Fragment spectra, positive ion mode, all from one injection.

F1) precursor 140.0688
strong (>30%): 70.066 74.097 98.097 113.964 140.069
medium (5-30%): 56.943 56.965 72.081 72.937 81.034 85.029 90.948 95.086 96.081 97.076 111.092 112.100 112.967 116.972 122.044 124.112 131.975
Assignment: By mass alone: 96.081 C6H10N+, 72.081 C4H10N+, 70.066 C4H8N+. No confident formula. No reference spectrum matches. It comes off at 4.3 min.

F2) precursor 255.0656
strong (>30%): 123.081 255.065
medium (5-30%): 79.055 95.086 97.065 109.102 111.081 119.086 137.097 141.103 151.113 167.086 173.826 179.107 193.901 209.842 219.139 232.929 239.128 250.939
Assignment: Composition C15H11O4+; not identified further. A better scan would help confirm this. It comes off at 4.4 min.

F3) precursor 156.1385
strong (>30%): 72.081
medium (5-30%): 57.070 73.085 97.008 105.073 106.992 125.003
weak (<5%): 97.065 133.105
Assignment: C9H18NO+; most likely C9H17NO as [M+H]+. No structure assigned. Confidence 0.86. It comes off at 4.4 min.
Peaks: 57.070 C4H9+ (loss of C5H9NO) | 72.081 C4H10N+ (loss of C5H8O)

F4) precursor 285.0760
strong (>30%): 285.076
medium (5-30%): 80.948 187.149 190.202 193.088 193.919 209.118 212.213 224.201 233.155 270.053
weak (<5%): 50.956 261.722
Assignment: Ion formula probably C16H13O5+. A better scan would help confirm this. It comes off at 4.4 min.

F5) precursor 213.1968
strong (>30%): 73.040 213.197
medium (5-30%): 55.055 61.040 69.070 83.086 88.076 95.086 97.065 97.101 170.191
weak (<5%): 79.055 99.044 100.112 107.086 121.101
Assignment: C12H25N2O+; most likely C12H24N2O as [M+H]+. No structure assigned. Confidence 0.83. It comes off at 4.4 min.
Peaks: 55.055 C4H7+ | 69.070 C5H9+ | 73.040 C2H5N2O+ | 83.086 C6H11+ | 88.076 C4H10NO+ | 95.086 C7H11+ | 97.065 C6H9O+ | 97.101 C7H13+ | 170.191 C11H24N+ (loss of HNCO) | 213.197 precursor

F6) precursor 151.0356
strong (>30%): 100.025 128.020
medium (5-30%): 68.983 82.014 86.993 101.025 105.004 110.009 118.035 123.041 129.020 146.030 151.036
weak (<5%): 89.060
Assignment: Likely magnesium adduct ion: MgC5H7N2O2+. Confidence 0.79. It comes off at 4.4 min.

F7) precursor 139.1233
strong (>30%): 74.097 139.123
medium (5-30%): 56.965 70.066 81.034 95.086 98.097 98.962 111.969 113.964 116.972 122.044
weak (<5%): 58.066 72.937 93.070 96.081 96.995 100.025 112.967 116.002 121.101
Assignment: Ion formula probably C8H15N2+. This spectrum alone may not be enough to confirm it. It comes off at 4.4 min.

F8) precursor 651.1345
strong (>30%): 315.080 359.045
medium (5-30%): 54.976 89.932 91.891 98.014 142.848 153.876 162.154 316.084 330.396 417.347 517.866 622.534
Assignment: Tentative formulas, best first: C32H32BrN2O8+, score 0.12. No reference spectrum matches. It comes off at 4.5 min.

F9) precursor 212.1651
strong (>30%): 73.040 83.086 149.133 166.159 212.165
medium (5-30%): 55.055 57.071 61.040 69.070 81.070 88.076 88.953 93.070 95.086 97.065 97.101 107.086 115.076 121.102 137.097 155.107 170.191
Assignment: Composition C12H22NO2+; not identified further. Confidence 0.99. It comes off at 4.5 min.
Peaks: 55.055 C4H7+ | 57.071 C4H9+ | 69.070 C5H9+ | 81.070 C6H9+ | 83.086 C6H11+ | 88.076 C4H10NO+ | 93.070 C7H9+ | 95.086 C7H11+ | 97.065 C6H9O+ | 97.101 C7H13+ | 107.086 C8H11+ | 115.076 C6H11O2+ (loss of C6H11N) | 121.102 C9H13+ (loss of C3H9NO2) | 137.097 C9H13O+ (loss of C3H9NO) | 149.133 C11H17+ (loss of CH5NO2) | 155.107 C9H15O2+ (loss of C3H7N) | 166.159 C11H20N+ (loss of CH2O2) | 212.165 precursor

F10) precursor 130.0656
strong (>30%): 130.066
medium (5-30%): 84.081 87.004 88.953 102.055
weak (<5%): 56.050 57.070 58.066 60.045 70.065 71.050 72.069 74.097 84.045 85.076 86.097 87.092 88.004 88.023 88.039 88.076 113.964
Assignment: Ion formula probably C9H8N+. May be an in-source fragment. It comes off at 4.5 min.

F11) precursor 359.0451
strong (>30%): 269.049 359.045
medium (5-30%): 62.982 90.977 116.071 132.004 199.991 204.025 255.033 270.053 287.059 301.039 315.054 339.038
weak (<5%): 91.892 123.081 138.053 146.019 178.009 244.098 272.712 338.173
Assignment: Mass differences fit HF to 339.038. By mass alone: 123.081 C8H11O+, 116.071 C5H10NO2+. No confident formula. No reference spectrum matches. It comes off at 4.6 min.

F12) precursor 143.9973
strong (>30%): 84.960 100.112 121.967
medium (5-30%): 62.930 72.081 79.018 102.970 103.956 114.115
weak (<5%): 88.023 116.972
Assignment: By mass alone: 79.018 C5H3O+. No confident formula. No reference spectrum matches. It comes off at 4.6 min.

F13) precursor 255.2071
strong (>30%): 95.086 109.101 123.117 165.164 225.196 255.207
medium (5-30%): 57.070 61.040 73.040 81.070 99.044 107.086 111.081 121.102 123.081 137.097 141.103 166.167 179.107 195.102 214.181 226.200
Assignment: Ion formula probably C14H27N2O2+. Confidence 0.81. It comes off at 4.6 min.
Peaks: 57.070 C4H9+ | 73.040 C2H5N2O+ | 81.070 C6H9+ | 95.086 C7H11+ | 99.044 C5H7O2+ | 107.086 C8H11+ | 109.101 C8H13+ | 111.081 C7H11O+ | 121.102 C9H13+ | 123.081 C8H11O+ | 123.117 C9H15+ | 137.097 C9H13O+ | 141.103 C7H13N2O+ | 165.164 C12H21+ (loss of C2H6N2O2) | 214.181 C12H24NO2+ (loss of C2H3N) | 225.196 C13H25N2O+ (loss of CH2O) | 255.207 precursor

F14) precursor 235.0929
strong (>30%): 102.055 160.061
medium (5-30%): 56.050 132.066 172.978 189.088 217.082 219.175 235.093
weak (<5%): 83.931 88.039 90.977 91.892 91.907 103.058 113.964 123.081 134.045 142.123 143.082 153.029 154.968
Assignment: [M+H]+ of C8H14N2O6; best candidate, uncertain: Ethylenediaminetriacetic acid, O=C(O)CNCCN(CC(=O)O)CC(=O)O. Confidence 0.70. It comes off at 4.6 min.
Peaks: 56.050 C3H6N+ | 88.039 C3H6NO2+ | 102.055 C4H8NO2+ | 132.066 C5H10NO3+ | 160.061 C6H10NO4+ (loss of C2H5NO2) | 189.088 C7H13N2O4+ (loss of CH2O2) | 217.082 C8H13N2O5+ (loss of H2O) | 235.093 precursor
Ranked candidates for C8H14N2O6 [M+H]+: Ethylenediaminetriacetic acid, O=C(O)CNCCN(CC(=O)O)CC(=O)O 70% | not listed 30%

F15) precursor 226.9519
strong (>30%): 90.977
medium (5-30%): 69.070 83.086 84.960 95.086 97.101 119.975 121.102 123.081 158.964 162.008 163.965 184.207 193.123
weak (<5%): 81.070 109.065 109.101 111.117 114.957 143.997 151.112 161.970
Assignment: Likely salt cluster ion: C3HO4F3Na3+. Confidence 0.95. It comes off at 4.6 min.

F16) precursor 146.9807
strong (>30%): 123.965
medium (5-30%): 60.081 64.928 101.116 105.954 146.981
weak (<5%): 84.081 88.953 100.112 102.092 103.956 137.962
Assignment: Reads as inorganic or metal-containing ion. Confidence 0.80. It comes off at 4.7 min.

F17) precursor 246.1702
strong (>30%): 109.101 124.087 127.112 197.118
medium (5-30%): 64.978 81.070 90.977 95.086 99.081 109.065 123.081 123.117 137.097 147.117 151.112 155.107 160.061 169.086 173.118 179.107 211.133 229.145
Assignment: C12H24NO4+; most likely C12H20O4 as [M+NH4]+. No structure assigned. Confidence 0.96. It comes off at 4.7 min.
Peaks: 81.070 C6H9+ | 95.086 C7H11+ | 99.081 C6H11O+ | 109.065 C7H9O+ | 109.101 C8H13+ | 123.081 C8H11O+ | 123.117 C9H15+ | 127.112 C8H15O+ | 137.097 C9H13O+ | 147.117 C11H15+ (loss of CH9NO4) | 151.112 C10H15O+ (loss of C2H9NO3) | 155.107 C9H15O2+ (loss of C3H9NO2) | 160.061 C6H10NO4+ (loss of C6H14) | 169.086 C9H13O3+ (loss of C3H11NO) | 173.118 C9H17O3+ (loss of C3H7NO) | 179.107 C11H15O2+ (loss of CH9NO2) | 197.118 C11H17O3+ (loss of CH7NO) | 211.133 C12H19O3+ (loss of H2O + NH3) | 229.145 C12H21O4+ (loss of NH3)

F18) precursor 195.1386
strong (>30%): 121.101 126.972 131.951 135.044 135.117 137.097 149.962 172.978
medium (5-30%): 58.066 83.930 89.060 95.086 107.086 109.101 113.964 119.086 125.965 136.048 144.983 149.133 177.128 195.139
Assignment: C12H19O2+; most likely C12H18O2 as [M+H]+. No structure assigned. It comes off at 4.7 min.

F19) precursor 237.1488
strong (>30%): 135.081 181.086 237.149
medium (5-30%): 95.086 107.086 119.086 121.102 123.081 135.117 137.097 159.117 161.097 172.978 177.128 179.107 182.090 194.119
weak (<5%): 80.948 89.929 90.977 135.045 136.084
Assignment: C14H21O3+; most likely C14H20O3 as [M+H]+. No structure assigned. Confidence 0.77. It comes off at 4.7 min.
Peaks: 95.086 C7H11+ | 107.086 C8H11+ | 119.086 C9H11+ | 121.102 C9H13+ | 123.081 C8H11O+ | 135.045 C8H7O2+ | 135.081 C9H11O+ | 135.117 C10H15+ | 137.097 C9H13O+ | 159.117 C12H15+ (loss of C2H6O3) | 161.097 C11H13O+ (loss of C3H8O2) | 177.128 C12H17O+ (loss of C2H4O2) | 179.107 C11H15O2+ (loss of C3H6O) | 181.086 C10H13O3+ (loss of C4H8) | 237.149 precursor

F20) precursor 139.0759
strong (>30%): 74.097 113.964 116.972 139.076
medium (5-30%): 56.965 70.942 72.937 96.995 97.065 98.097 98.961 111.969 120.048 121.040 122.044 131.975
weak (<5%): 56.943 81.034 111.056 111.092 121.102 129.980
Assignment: Ion formula probably C8H11O2+. This spectrum alone may not be enough to confirm it. It comes off at 4.7 min.

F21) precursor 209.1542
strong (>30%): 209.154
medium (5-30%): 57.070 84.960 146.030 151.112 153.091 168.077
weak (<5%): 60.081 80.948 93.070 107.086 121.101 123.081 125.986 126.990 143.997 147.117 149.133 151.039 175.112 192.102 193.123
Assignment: Composition C13H21O2+; not identified further. A better scan would help confirm this. It comes off at 4.8 min.

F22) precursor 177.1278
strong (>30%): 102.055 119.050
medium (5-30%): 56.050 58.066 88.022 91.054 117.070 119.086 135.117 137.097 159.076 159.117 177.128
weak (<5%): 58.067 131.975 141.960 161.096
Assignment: Ion formula probably C12H17O+. Some main peaks are unassigned, so the spectrum may be mixed. It comes off at 4.8 min.

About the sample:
Organism or sample type: Rattus norvegicus
Instrument: Q Exactive
Sex: female
Project: Nicotine Feeding Response Metabolomics
